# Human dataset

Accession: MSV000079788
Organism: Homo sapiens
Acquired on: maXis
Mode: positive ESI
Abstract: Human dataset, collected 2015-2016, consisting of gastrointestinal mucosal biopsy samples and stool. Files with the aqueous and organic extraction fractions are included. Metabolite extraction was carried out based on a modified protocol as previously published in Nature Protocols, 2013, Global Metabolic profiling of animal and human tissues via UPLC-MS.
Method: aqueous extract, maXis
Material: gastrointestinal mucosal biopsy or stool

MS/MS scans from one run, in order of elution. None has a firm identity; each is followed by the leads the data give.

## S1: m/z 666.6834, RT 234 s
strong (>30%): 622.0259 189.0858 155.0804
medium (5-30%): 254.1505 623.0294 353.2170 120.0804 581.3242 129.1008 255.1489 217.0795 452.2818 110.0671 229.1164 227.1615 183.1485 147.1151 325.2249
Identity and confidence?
No confident formula. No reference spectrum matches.

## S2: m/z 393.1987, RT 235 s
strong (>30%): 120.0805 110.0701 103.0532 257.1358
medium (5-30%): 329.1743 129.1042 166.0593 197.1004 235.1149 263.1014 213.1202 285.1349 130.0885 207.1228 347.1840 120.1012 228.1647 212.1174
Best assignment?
Low-mass fragments fit 120.1012 C5H14NO2+, 110.0701 C5H8N3+, 103.0532 C8H7+. Ranked ion formulas (unconfirmed): C19H26N6NaO2+ (score 0.38, explains 84%). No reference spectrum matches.

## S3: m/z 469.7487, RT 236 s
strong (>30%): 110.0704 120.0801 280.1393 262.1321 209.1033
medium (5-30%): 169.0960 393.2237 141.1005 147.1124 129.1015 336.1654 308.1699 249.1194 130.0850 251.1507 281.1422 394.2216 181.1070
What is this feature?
Low-mass fragments fit 110.0704 C5H8N3+. No confident formula. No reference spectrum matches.

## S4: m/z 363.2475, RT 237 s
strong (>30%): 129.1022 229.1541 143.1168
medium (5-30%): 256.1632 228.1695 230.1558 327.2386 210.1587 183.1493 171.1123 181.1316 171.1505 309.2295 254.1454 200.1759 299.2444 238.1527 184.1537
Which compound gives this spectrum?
Ranked ion formulas (unconfirmed): C17H35N2O6+ (score 0.14, explains 52%). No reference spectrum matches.

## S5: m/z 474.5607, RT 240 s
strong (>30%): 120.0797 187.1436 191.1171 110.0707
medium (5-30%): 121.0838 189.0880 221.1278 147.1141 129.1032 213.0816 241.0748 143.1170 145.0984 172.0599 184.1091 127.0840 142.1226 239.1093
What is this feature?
Low-mass fragments fit 142.1226 C8H16NO+. No confident formula. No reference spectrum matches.

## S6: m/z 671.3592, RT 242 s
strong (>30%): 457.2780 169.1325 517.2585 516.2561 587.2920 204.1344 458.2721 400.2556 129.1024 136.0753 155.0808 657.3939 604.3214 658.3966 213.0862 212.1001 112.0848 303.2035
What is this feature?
No confident formula. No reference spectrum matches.

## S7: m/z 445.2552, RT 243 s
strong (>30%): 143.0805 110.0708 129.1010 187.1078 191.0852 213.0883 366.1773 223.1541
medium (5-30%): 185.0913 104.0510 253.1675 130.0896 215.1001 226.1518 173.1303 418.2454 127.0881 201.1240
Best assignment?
Mass differences fit HCN to 418.2454. Low-mass fragments fit 143.0805 C6H11N2O2+. No confident formula. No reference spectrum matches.

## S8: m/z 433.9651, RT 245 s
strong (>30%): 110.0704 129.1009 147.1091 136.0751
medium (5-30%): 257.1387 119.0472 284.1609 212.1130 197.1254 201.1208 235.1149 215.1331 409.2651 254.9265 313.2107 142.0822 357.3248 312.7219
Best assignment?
Low-mass fragments fit 110.0704 C5H8N3+. No confident formula. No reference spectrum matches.

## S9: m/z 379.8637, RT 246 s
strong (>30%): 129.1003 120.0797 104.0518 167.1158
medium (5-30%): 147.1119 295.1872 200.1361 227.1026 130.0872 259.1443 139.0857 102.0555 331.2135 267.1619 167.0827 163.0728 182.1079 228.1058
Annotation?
Low-mass fragments fit 147.1119 C6H15N2O2+, 102.0555 C4H8NO2+. No confident formula. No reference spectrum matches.

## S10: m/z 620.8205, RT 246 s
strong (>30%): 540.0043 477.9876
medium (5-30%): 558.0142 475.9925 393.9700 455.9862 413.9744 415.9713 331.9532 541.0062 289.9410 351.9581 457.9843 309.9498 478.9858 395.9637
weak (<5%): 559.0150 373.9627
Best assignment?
Likely inorganic or metal-containing ion.

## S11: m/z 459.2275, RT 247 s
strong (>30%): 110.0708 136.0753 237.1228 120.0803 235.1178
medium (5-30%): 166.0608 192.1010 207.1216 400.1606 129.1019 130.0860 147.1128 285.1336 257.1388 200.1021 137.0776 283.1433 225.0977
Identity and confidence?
Low-mass fragments fit 130.0860 C6H12NO2+. No confident formula. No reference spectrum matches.

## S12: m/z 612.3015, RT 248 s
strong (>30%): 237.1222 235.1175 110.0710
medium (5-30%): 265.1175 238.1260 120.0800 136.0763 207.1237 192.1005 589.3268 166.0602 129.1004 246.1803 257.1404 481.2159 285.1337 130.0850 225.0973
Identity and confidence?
No confident formula. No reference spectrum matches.

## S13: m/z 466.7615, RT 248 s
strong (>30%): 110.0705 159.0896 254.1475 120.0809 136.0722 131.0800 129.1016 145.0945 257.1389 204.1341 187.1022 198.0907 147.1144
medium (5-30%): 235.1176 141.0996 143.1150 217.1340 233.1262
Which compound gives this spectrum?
Low-mass fragments fit 131.0800 C5H11N2O2+, 110.0705 C5H8N3+. No confident formula. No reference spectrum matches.

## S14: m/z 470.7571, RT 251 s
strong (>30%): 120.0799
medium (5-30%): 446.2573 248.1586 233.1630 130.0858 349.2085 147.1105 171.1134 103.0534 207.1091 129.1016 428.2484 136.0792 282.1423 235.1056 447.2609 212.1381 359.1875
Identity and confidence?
Low-mass fragments fit 103.0534 C8H7+. No confident formula. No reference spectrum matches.

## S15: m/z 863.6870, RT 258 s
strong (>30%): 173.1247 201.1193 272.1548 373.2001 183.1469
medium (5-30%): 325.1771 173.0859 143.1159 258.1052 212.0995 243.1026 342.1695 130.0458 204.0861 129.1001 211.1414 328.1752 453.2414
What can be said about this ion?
Ion formula probably C54H91N2O6+. Another ion of the same compound would help confirm this. Some main peaks are unassigned, so the spectrum may be mixed.

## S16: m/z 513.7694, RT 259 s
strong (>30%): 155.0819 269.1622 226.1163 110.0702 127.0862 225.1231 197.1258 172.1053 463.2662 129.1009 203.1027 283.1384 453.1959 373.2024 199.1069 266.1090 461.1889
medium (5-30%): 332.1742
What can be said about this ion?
Low-mass fragments fit 110.0702 C5H8N3+. No confident formula. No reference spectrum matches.

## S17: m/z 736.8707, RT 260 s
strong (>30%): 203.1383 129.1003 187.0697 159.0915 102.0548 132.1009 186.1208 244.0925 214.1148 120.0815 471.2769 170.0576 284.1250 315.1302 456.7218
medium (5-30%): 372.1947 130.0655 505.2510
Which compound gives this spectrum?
Low-mass fragments fit 130.0655 C9H8N+, 102.0548 C4H8NO2+. No confident formula. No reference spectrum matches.

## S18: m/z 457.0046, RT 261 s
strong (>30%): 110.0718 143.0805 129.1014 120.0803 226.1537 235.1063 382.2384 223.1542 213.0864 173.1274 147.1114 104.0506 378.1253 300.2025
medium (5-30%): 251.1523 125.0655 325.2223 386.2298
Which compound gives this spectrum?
Low-mass fragments fit 147.1114 C6H15N2O2+, 143.0805 C6H11N2O2+. Ranked ion formulas (unconfirmed): C15H20BrClKN4O3+ (score 0.25, explains 62%). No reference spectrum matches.

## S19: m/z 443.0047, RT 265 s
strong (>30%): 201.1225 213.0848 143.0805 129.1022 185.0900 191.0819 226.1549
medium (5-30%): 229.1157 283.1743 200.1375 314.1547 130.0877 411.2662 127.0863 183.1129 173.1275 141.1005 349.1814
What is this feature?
Low-mass fragments fit 143.0805 C6H11N2O2+, 127.0863 C6H11N2O+. No confident formula. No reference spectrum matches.

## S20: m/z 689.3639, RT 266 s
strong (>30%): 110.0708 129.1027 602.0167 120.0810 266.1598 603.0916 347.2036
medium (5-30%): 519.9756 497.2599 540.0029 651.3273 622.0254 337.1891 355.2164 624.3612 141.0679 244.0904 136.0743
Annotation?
No confident formula. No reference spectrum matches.

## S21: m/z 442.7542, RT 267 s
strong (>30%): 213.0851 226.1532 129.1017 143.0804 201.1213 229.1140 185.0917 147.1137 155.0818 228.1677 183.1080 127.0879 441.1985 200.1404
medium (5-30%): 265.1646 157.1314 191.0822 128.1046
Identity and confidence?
Low-mass fragments fit 143.0804 C6H11N2O2+. No confident formula. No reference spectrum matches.

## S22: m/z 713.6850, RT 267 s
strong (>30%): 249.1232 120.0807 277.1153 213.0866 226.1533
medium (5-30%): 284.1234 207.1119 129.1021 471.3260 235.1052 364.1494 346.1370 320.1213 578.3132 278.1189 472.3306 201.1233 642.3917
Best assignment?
No confident formula. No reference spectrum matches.

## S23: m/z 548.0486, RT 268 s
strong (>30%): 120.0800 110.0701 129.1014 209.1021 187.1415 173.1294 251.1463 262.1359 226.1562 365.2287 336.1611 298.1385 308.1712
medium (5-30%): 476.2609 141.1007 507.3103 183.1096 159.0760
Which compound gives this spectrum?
Low-mass fragments fit 110.0701 C5H8N3+. No confident formula. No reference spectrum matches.

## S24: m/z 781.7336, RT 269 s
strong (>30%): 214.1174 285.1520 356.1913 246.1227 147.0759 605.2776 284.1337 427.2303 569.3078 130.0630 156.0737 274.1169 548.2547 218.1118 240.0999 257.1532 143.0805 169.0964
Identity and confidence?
Low-mass fragments fit 147.0759 C5H11N2O3+, 143.0805 C6H11N2O2+. No confident formula. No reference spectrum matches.

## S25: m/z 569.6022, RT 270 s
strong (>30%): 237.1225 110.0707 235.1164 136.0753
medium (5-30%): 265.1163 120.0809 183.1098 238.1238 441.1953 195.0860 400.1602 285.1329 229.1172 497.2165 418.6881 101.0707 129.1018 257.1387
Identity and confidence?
Low-mass fragments fit 101.0707 C4H9N2O+. No confident formula. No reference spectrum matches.
